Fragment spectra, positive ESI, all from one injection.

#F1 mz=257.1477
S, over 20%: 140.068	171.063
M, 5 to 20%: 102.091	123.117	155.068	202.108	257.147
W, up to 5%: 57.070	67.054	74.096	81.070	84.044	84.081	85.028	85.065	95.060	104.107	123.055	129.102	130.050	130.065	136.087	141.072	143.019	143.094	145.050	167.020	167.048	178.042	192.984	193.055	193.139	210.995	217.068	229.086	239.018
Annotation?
Ion formula probably C10H22N2NaO4+. RT 0.3 min.
Peak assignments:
257.147 C10H22N2NaO4+ (precursor)
202.108 C9H16NO4+
171.063 C6H12NaO4+
155.068 C6H12NaO3+
140.068 C5H11NNaO2+
123.117 C9H15+
104.107 C5H14NO+
102.091 C5H12NO+

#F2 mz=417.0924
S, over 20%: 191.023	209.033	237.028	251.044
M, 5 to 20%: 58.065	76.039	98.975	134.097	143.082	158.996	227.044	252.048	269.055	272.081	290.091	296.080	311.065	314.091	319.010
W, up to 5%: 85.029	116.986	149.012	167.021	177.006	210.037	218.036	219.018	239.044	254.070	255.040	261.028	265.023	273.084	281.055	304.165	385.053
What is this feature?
Neutral losses: C6H12O6 to 237.028. By mass alone: 143.082 C6H11N2O2+, 134.097 C9H12N+, 76.039 C2H6NO2+, 58.065 C3H8N+. Formula: undetermined. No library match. RT 0.3 min.

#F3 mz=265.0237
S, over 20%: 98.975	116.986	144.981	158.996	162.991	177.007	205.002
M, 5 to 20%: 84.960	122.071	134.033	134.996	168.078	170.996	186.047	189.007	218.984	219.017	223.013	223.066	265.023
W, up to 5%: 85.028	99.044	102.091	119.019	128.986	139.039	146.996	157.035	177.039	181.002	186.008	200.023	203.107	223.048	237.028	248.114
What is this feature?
Reads as calcium adduct ion (CaC7H13O8+). RT 0.3 min.

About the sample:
Organism or sample type: Alternaria
MS platform: Q Exactive
Preparation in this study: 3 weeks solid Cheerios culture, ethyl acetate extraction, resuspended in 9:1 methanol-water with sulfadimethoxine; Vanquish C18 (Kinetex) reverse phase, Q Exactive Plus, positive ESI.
Material: fungal culture extract
Time: 3 weeks
Extract: ethyl acetate
Method: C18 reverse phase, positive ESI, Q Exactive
Study: Chemical and Genetic Fungal Diversity
